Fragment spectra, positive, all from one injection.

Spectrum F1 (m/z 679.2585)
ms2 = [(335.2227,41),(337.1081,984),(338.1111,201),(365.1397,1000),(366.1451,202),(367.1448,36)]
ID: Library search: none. Candidate ion formulas, none certain: C33H43O15+ (score 0.37, explains 89%); C31H44NaO15+ (score 0.11, explains 89%). It comes off at 6.7 min.

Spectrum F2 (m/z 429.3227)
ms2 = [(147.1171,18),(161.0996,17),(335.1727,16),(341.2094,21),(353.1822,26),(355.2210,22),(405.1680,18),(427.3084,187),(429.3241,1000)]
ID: Tentative composition C24H45O6+. It comes off at 6.9 min.

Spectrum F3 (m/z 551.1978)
ms2 = [(105.0352,107,"C7H5O+"),(149.0615,1000,"C9H9O2+"),(150.0642,104),(163.0795,37),(193.0871,83,"C11H13O3+"),(548.3737,40),(549.3422,60)]
ID: Tentative composition C30H31O10+. This scan alone may not settle the call. Estimated probability 0.73. It comes off at 6.7 min.
Candidates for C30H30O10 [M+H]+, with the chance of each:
- O=C(OCCOCCOC(=O)c1ccccc1C(=O)OCCOCCOC(=O)c1ccccc1)c1ccccc1 (in silico) (12%)
- none of these (88%)

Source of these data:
Species: Homo sapiens
Instrument: maXis
Preparation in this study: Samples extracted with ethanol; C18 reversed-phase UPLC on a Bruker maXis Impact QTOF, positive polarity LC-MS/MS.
Method: C18 RP-UPLC maXis Impact positive mode
Clinical group: healthy late preterm infant
Material: skin swab
Keywords: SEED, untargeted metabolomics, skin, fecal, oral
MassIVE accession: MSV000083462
